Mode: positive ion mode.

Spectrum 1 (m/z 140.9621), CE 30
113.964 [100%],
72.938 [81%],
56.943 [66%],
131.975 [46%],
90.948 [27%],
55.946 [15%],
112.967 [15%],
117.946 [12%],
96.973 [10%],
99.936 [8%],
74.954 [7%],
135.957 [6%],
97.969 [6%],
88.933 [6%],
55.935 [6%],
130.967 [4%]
Reads as inorganic or metal-containing ion. Confidence 0.80.

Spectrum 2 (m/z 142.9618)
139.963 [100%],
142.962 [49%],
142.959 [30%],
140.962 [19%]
Reads as inorganic or metal-containing ion. A better scan would help confirm this. Confidence 0.78.

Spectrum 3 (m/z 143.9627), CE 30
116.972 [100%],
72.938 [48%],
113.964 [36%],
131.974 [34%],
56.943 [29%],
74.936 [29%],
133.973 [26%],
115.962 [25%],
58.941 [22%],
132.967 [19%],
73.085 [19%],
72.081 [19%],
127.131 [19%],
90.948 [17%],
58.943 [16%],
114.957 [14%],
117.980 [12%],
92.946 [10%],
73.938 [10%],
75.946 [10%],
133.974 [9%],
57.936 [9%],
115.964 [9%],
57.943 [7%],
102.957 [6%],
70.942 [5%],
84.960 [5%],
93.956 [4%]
Reads as inorganic or metal-containing ion. Confidence 0.65.
